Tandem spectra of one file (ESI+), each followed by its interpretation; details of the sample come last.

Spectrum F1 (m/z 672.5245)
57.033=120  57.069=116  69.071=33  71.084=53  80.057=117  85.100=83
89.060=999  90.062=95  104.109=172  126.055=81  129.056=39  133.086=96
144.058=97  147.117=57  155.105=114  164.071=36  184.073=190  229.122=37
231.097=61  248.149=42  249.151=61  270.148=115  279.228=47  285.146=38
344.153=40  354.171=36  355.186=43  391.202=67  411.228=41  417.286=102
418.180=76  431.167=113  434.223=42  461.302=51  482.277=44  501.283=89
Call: Best ion formula, uncertain: C34H74NO11+. It comes off at 6.1 min.
Fragment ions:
- 270.148 C17H20NO2+
- 248.149 C11H22NO5+
- 184.073 C9H12O4+•
- 147.117 C11H15+
- 133.086 C6H13O3+
- 89.060 C4H9O2+
- 57.069 C4H9+
- 57.033 C3H5O+
Chance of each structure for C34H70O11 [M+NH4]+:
- 0.13 CCCCCCCCCCCCCCOCCOCCOCCOCCOCCOCCOCCOCCOCCOCCO
- 0.05 CCCCCCCCOCCOCCOCCOCCOCCOCCOCCOCCOCCOCCOCCCCCC
- 0.82 other

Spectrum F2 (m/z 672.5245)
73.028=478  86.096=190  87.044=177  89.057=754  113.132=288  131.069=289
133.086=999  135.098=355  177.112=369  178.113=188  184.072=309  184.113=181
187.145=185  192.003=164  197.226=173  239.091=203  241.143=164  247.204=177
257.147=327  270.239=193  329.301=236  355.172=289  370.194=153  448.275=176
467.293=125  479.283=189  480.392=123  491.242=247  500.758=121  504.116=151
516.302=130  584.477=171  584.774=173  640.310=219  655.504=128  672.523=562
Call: By mass alone: 113.132 C8H17+, 87.044 C4H7O2+, 86.096 C5H12N+, 73.028 C3H5O2+. It comes off at 6.1 min.

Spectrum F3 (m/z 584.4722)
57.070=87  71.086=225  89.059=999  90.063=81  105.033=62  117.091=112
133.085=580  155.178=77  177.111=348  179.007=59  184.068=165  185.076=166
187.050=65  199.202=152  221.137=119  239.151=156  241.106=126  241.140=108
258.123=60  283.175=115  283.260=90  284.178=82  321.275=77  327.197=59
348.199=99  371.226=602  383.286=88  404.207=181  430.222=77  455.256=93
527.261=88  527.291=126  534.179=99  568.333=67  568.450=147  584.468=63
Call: C30H66NO9+; most likely C30H62O9 as [M+NH4]+. No structure assigned. It comes off at 6.1 min.
Fragment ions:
- 584.468 C30H66NO9+ precursor
- 371.226 C16H35O9+
- 283.175 C12H27O7+
- 241.106 C12H17O5+
- 239.151 C13H21NO3+•
- 177.111 C8H17O4+
- 155.178 C11H23+
- 133.085 C6H13O3+
- 117.091 C6H13O2+
- 105.033 C7H5O+
- 89.059 C4H9O2+
- 71.086 C5H11+
- 57.070 C4H9+
Chance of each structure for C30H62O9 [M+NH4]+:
- 0.38 CCCCCCCCCCCCCCOCCOCCOCCOCCOCCOCCOCCOCCO
- 0.03 CCCCCCCOCCOCCOCCOCCOCCOCCOCCOCCOCCCCCCC
- 0.59 other

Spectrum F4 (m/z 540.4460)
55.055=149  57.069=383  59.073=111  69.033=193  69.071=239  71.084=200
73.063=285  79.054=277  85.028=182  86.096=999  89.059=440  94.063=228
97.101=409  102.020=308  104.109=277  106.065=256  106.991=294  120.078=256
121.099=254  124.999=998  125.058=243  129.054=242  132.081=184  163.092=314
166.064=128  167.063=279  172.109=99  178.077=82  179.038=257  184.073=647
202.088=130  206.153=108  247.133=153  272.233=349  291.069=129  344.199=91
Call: By mass alone: 132.081 C9H10N+, 106.065 C7H8N+, 97.101 C7H13+, 89.059 C4H9O2+, 86.096 C5H12N+, 85.028 C4H5O2+, 79.054 C6H7+, 69.071 C5H9+, 57.069 C4H9+, 55.055 C4H7+. It comes off at 6.1 min.

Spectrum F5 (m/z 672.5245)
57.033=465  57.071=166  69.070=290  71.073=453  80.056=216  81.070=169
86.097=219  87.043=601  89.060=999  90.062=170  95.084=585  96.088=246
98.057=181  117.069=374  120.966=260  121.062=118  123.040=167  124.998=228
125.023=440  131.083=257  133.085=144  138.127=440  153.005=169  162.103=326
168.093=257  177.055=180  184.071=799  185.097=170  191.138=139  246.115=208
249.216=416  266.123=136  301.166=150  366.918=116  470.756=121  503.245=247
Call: By mass alone: 138.127 C9H16N+, 117.069 C9H9+, 89.060 C4H9O2+, 86.097 C5H12N+, 81.070 C6H9+, 69.070 C5H9+, 57.033 C3H5O+. It comes off at 6.1 min.

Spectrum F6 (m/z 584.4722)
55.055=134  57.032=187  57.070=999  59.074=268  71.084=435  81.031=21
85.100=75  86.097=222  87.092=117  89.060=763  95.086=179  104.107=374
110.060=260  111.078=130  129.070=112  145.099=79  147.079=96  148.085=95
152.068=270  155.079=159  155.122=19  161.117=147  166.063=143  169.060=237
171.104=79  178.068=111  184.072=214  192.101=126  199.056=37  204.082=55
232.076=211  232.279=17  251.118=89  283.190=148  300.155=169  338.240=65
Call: Best ion formula, uncertain: C30H66NO9+. A better scan would help confirm this. It comes off at 6.1 min.
Fragment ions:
- 283.190 C16H27O4+
- 166.063 C9H10O3+•
- 161.117 C8H17O3+
- 129.070 C10H9+
- 95.086 C7H11+
- 89.060 C4H9O2+
- 57.070 C4H9+
- 55.055 C4H7+

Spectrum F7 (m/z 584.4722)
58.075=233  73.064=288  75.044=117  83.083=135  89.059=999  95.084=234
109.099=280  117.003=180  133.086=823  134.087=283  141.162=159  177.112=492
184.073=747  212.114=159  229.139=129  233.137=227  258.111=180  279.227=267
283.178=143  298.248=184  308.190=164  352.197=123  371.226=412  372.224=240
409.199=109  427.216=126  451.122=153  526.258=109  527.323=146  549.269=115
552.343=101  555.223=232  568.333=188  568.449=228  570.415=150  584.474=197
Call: By mass alone: 133.086 C6H13O3+, 89.059 C4H9O2+, 75.044 C3H7O2+. It comes off at 6.1 min.

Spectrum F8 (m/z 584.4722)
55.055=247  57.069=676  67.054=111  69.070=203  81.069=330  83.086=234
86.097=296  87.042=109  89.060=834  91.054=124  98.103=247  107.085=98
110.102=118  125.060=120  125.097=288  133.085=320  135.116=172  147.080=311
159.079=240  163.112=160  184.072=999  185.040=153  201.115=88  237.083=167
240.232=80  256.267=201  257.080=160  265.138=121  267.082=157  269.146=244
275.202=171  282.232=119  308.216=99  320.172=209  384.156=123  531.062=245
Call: By mass alone: 163.112 C11H15O+, 135.116 C10H15+, 125.097 C8H13O+, 125.060 C7H9O2+, 107.085 C8H11+, 91.054 C7H7+, 89.060 C4H9O2+, 86.097 C5H12N+, 83.086 C6H11+, 81.069 C6H9+, 69.070 C5H9+, 67.054 C5H7+, 57.069 C4H9+, 55.055 C4H7+. It comes off at 6.1 min.

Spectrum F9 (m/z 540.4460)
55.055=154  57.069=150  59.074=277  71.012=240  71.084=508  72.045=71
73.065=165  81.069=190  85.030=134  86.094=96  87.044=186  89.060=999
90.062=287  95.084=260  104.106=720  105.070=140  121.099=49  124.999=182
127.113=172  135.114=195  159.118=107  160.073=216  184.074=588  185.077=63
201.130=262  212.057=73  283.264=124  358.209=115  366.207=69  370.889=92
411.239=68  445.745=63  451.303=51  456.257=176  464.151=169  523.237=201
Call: By mass alone: 105.070 C8H9+, 104.106 C5H14NO+, 89.060 C4H9O2+, 87.044 C4H7O2+, 73.065 C4H9O+, 57.069 C4H9+, 55.055 C4H7+. It comes off at 6.1 min.

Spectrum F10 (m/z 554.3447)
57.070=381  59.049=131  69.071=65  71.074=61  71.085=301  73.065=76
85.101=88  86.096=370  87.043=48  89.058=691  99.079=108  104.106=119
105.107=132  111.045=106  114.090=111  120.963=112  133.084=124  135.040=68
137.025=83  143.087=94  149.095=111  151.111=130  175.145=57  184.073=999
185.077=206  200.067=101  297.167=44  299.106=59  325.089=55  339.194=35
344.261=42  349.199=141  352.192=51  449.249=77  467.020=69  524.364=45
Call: Tentatively the lipid PC 18:0;O (C26H52NO9P, [M+H]+). A better scan would help confirm this. It comes off at 6.1 min.
Fragment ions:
- 200.067 C5H15NO5P+
- 184.073 C5H15NO4P+
- 149.095 C10H13O+
- 111.045 C6H7O2+
- 99.079 C6H11O+
- 86.096 C5H12N+
- 85.101 C6H13+
- 73.065 C4H9O+
- 71.085 C5H11+
- 59.049 C3H7O+
- 57.070 C4H9+

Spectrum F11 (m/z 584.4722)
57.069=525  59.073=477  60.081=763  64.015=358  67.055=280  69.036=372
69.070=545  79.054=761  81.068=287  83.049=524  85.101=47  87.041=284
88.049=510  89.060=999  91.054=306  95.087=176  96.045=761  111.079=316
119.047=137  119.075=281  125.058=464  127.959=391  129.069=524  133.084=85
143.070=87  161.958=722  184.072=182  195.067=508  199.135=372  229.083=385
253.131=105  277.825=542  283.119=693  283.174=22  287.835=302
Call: Best ion formula, uncertain: C30H66NO9+. A better scan would help confirm this. It comes off at 6.1 min.
Fragment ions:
- 199.135 C14H17N+•
- 184.072 C9H12O4+•
- 143.070 C7H11O3+
- 111.079 C7H11O+
- 91.054 C7H7+
- 89.060 C4H9O2+
- 85.101 C6H13+
- 83.049 C5H7O+
- 79.054 C6H7+
- 69.070 C5H9+
- 67.055 C5H7+
- 57.069 C4H9+

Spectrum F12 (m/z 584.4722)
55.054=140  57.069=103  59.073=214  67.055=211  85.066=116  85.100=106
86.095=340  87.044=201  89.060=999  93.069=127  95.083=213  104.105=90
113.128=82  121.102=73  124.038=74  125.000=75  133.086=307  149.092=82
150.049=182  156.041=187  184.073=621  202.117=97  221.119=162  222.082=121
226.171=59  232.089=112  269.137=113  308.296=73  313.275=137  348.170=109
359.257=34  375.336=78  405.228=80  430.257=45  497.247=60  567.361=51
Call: By mass alone: 93.069 C7H9+, 89.060 C4H9O2+, 87.044 C4H7O2+, 85.100 C6H13+, 57.069 C4H9+, 55.054 C4H7+. It comes off at 6.1 min.

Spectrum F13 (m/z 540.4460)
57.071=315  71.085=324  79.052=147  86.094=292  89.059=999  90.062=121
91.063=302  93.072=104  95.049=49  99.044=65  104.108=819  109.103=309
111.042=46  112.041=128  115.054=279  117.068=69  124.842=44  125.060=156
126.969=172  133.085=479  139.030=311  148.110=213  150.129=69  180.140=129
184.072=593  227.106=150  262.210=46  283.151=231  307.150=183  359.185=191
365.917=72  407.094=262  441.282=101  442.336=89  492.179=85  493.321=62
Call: By mass alone: 125.060 C7H9O2+, 115.054 C9H7+, 99.044 C5H7O2+, 89.059 C4H9O2+, 71.085 C5H11+, 57.071 C4H9+. It comes off at 6.1 min.

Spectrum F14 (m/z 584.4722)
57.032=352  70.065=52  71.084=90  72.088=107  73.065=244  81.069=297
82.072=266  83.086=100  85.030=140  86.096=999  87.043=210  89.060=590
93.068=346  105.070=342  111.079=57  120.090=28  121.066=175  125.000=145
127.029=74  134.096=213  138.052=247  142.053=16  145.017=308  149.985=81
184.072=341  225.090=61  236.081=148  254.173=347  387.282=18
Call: By mass alone: 134.096 C9H12N+, 105.070 C8H9+, 89.060 C4H9O2+, 86.096 C5H12N+, 83.086 C6H11+, 73.065 C4H9O+, 70.065 C4H8N+. It comes off at 6.1 min.

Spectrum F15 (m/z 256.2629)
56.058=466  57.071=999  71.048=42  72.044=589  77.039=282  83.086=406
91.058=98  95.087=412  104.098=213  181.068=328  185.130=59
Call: Composition C16H34NO+; not identified further. A better scan would help confirm this. It comes off at 6.1 min.

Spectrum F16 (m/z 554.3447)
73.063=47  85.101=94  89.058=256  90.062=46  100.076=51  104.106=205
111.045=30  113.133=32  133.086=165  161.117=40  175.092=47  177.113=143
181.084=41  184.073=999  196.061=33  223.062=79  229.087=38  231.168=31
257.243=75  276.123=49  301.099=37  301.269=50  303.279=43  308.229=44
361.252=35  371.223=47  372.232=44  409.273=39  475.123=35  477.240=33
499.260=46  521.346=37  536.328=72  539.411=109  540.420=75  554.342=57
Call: Best ion formula, uncertain: C26H53NO9P+. Likely class: Glycerophospholipids. It comes off at 6.1 min.
Fragment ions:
- 554.342 C26H53NO9P+ precursor
- 276.123 C15H18NO4+
- 184.073 C5H15NO4P+
- 161.117 C8H17O3+
- 133.086 C6H13O3+
- 104.106 C5H14NO+
- 100.076 C5H10NO+
- 85.101 C6H13+

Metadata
Organism or sample type: Tunicata
MS platform: 6545 Q-TOF LC/MS
Preparation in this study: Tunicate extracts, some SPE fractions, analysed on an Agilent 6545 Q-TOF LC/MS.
Method: Agilent 6545 Q-TOF LC/MS
Material: tunicate
Data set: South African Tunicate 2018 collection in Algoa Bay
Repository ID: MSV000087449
